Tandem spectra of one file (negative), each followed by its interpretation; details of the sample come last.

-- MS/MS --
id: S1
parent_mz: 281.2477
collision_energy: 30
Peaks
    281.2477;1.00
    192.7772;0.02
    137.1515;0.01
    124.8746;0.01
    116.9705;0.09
Composition C18H33O2-; not identified further. A better scan would help confirm this. Observed at 8.4 min.

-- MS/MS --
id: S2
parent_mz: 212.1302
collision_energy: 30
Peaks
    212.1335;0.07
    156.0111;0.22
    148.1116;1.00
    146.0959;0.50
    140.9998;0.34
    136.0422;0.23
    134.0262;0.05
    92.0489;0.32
Precursor loses CH2O2 + H2O to 148.1116. No formula scored well. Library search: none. The spectrum may be mixed. Observed at 8.3 min.

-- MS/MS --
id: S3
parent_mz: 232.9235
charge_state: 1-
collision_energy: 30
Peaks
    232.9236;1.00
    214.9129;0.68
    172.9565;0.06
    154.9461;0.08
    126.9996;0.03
Likely inorganic or metal-containing ion. Observed at 8.3 min.

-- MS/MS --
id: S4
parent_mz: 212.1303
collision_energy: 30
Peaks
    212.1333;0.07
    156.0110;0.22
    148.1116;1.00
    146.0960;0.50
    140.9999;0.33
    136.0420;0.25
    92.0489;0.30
No formula scored well. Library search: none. The spectrum may be mixed. Observed at 8.4 min.

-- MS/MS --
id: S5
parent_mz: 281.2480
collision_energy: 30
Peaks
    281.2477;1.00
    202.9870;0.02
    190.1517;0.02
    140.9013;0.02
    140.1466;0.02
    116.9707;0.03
Composition C18H33O2-; not identified further. A better scan would help confirm this. Observed at 8.3 min.

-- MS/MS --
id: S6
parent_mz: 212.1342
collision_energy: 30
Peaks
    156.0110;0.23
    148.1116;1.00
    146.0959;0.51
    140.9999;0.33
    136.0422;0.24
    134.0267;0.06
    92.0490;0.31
No formula scored well. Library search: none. The spectrum may be mixed. Observed at 8.4 min.

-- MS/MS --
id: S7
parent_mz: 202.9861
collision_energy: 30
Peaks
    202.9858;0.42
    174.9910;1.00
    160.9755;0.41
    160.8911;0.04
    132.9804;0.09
Candidate ion formulas, none certain: C5H4N2O5P- (score 0.33, explains 81%). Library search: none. Observed at 8.3 min.

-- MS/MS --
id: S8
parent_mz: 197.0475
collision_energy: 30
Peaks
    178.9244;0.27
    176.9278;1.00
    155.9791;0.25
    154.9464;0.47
Likely inorganic or metal-containing ion. A better scan would help confirm this. Observed at 8.3 min.

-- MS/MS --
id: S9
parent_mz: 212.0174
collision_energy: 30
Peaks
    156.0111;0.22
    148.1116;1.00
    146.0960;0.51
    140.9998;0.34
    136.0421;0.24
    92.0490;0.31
No formula scored well. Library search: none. The spectrum may be mixed. Observed at 8.3 min.

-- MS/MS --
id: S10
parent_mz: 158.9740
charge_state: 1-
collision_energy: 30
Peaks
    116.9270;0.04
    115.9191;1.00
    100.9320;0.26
Likely inorganic or metal-containing ion. Observed at 8.3 min.

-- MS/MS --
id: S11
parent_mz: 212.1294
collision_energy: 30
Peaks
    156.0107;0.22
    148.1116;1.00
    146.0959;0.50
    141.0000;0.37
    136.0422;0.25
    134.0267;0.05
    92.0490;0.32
Precursor loses CH2O2 + H2O to 148.1116. No formula scored well. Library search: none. The spectrum may be mixed. Observed at 8.3 min.

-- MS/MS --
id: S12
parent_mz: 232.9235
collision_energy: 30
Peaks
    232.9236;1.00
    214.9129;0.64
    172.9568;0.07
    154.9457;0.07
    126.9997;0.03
Likely inorganic or metal-containing ion. Observed at 8.4 min.

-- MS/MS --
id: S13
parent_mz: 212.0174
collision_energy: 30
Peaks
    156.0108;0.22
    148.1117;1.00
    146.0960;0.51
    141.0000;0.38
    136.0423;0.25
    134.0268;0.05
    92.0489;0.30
No formula scored well. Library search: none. The spectrum may be mixed. Observed at 8.3 min.

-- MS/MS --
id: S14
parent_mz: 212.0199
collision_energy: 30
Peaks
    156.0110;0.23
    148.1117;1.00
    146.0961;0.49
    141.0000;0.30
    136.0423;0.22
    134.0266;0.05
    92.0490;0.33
No formula scored well. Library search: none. The spectrum may be mixed. Observed at 8.3 min.

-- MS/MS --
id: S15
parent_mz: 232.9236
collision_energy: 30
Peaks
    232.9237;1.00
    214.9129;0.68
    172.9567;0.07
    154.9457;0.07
Likely inorganic or metal-containing ion. Observed at 8.3 min.

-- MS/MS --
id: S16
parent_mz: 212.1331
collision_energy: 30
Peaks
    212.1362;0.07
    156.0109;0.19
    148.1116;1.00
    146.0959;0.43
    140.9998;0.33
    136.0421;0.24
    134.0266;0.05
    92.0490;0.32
No formula scored well. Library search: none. The spectrum may be mixed. Observed at 8.3 min.

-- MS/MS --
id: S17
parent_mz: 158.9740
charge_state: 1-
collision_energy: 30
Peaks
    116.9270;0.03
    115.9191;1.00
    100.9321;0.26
Likely inorganic or metal-containing ion. Observed at 8.3 min.

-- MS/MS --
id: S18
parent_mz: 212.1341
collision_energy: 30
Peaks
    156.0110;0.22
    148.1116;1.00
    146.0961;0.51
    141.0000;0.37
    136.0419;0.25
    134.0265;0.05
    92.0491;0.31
No formula scored well. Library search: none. The spectrum may be mixed. Observed at 8.3 min.

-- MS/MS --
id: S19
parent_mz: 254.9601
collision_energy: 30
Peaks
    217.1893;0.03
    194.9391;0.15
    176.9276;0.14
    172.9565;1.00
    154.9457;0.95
Likely inorganic or metal-containing ion. The spectrum may be mixed. Observed at 8.3 min.

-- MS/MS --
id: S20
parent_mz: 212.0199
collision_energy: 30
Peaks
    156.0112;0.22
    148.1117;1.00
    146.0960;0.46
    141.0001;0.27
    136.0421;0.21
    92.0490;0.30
No formula scored well. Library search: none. The spectrum may be mixed. Observed at 8.4 min.

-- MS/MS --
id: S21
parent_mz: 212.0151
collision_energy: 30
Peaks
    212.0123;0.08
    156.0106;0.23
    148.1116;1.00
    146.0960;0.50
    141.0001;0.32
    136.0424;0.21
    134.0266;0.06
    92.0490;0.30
No formula scored well. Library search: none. The spectrum may be mixed. Observed at 8.3 min.

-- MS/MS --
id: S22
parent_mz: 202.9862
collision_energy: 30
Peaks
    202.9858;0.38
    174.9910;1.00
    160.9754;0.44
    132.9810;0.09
Precursor loses CO to 174.9910, C2H2O to 160.9754. Candidate ion formulas, none certain: C6H4ClN2O4- (score 0.12, explains 86%). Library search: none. Observed at 8.4 min.

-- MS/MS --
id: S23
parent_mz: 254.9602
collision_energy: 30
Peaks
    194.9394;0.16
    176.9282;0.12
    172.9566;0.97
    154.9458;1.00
Likely inorganic or metal-containing ion. The spectrum may be mixed. Observed at 8.3 min.

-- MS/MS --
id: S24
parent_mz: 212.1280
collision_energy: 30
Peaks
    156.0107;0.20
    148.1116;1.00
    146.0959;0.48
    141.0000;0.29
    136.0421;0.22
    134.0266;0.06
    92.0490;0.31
Precursor loses CH2O2 + H2O to 148.1116. No formula scored well. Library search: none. The spectrum may be mixed. Observed at 8.4 min.

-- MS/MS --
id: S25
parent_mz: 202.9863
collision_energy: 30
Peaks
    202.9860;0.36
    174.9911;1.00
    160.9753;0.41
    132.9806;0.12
Precursor loses C2H2O to 160.9753. Candidate ion formulas, none certain: C6H4ClN2O4- (score 0.13, explains 81%). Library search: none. Observed at 8.3 min.

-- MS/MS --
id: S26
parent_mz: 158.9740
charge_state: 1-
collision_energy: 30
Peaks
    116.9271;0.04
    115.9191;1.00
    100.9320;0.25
Likely inorganic or metal-containing ion. Observed at 8.4 min.

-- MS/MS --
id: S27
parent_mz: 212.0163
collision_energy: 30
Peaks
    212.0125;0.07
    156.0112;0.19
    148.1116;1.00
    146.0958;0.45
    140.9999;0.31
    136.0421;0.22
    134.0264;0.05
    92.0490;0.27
No formula scored well. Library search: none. The spectrum may be mixed. Observed at 8.4 min.

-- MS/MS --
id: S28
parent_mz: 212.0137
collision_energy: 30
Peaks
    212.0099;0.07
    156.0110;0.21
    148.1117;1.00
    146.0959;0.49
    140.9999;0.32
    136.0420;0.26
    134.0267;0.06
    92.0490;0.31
No formula scored well. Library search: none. The spectrum may be mixed. Observed at 8.3 min.

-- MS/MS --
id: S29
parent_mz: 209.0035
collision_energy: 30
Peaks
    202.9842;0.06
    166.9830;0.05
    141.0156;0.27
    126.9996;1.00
Reads as salt cluster ion (C5H7O6Na2-). A better scan would help confirm this. Observed at 8.3 min.

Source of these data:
Species: Homo sapiens
Acquired on: Thermo Q Exactive Plus Orbitrap
Study design: Jejunal lumen fluid was sampled from one human subject at about 30 minute intervals over 8 hours. Metabolite profiles across time give insight into gastrointestinal function, with diet and acetaminophen intake recorded.
Run details: material: jejunum lumen supernatant; method: CSH, negative mode; time: time point 20; factor: Time point 20
Dataset: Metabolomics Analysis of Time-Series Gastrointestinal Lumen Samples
